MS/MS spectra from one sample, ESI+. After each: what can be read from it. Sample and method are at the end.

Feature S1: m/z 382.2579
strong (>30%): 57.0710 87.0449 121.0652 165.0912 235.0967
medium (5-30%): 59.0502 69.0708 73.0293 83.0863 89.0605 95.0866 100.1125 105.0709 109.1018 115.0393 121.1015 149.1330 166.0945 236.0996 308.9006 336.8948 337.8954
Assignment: Likely formula C21H32O5 ([M+NH4]+, ion C21H36NO5+). Retention 961 s.
Peaks:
- 57.0710 = C4H9+
- 59.0502 = C3H7O+
- 69.0708 = C5H9+
- 73.0293 = C3H5O2+
- 83.0863 = C6H11+
- 87.0449 = C4H7O2+
- 95.0866 = C7H11+
- 105.0709 = C8H9+
- 109.1018 = C8H13+
- 115.0393 = C5H7O3+
- 121.0652 = C8H9O+
- 121.1015 = C9H13+
- 149.1330 = C11H17+
- 165.0912 = C10H13O2+

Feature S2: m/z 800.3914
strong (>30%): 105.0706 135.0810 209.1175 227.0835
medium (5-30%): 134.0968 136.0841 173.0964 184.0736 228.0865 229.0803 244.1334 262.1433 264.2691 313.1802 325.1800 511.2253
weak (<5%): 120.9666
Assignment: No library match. Formula: undetermined. Fragments with one fitting formula: 134.0968 C9H12N+, 105.0706 C8H9+. Retention 964 s.

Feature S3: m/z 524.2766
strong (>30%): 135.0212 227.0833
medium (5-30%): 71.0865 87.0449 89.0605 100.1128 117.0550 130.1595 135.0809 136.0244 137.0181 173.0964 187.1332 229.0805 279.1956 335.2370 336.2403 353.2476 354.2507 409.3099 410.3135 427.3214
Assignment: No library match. Formula: undetermined. Fragments with one fitting formula: 130.1595 C8H20N+, 117.0550 C5H9O3+, 100.1128 C6H14N+, 89.0605 C4H9O2+, 87.0449 C4H7O2+, 71.0865 C5H11+. Possible markers: 89.0605 (polyethylene glycol unit). Retention 961 s.

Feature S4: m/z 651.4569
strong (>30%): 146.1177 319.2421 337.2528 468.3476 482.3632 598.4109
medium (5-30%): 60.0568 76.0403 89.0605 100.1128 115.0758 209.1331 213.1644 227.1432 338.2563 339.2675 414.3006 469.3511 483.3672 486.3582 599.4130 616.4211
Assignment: Likely formula C36H59NO8 ([M+NH4]+, ion C36H63N2O8+). Likely class: Steroids and steroid derivatives. Retention 963 s.
Peaks:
- 76.0403 = C2H6NO2+
- 100.1128 = C6H14N+
- 115.0758 = C6H11O2+
- 146.1177 = C7H16NO2+
- 209.1331 = C16H17+
- 213.1644 = C16H21+
- 227.1432 = C16H19O+
- 319.2421 = C24H31+
- 337.2528 = C24H33O+
- 339.2675 = C19H35N2O3+
- 414.3006 = C26H40NO3+
- 468.3476 = C27H48O6+•
- 482.3632 = C28H50O6+•
- 486.3582 = C30H48NO4+
- 598.4109 = C36H56NO6+
- 616.4211 = C36H58NO7+

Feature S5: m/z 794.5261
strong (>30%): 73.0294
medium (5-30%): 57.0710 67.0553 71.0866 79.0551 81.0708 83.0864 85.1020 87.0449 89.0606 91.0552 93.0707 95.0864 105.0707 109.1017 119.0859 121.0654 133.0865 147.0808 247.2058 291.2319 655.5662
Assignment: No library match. Formula: undetermined. Fragments with one fitting formula: 133.0865 C6H13O3+, 121.0654 C8H9O+, 119.0859 C9H11+, 109.1017 C8H13+, 105.0707 C8H9+, 95.0864 C7H11+, 93.0707 C7H9+, 91.0552 C7H7+, 89.0606 C4H9O2+, 87.0449 C4H7O2+, 85.1020 C6H13+, 83.0864 C6H11+, 81.0708 C6H9+, 79.0551 C6H7+, 73.0294 C3H5O2+, 71.0866 C5H11+, 67.0553 C5H7+. Possible markers: 89.0606 (polyethylene glycol unit). Retention 963 s.

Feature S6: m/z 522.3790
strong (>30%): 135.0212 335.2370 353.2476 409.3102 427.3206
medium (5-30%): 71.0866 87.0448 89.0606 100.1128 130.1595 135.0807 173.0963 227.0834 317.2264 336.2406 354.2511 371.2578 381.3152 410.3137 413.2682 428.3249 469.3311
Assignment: The ion is C30H52NO6+. Some main peaks are unassigned, so the spectrum may be mixed. Retention 962 s.

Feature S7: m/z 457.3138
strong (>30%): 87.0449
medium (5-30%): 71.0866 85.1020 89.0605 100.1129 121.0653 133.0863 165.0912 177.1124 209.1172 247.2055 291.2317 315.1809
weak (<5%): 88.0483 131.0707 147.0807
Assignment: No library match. Candidate ion formulas, none certain: C25H45O7+ (90% of fragment height). Fragments with one fitting formula: 121.0653 C8H9O+, 100.1129 C6H14N+, 89.0605 C4H9O2+, 87.0449 C4H7O2+, 85.1020 C6H13+, 71.0866 C5H11+. Possible markers: 89.0605 (polyethylene glycol unit). Retention 962 s.

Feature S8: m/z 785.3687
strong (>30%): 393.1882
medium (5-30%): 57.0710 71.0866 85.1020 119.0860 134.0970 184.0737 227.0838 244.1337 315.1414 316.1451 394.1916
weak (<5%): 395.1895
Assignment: The ion at 393.1882 would be the monomer if this is a proton-bound dimer. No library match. Formula: undetermined. Fragments with one fitting formula: 134.0970 C9H12N+, 119.0860 C9H11+, 85.1020 C6H13+, 71.0866 C5H11+, 57.0710 C4H9+. Retention 962 s.

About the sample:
Species: Fusarium fujikuroi
Acquired on: Q Exactive
This injection: medium: high-nitrogen ICI medium (60 mM NH4NO3); material: culture extract; treatment: unconditioned medium control
Project: Fusarium
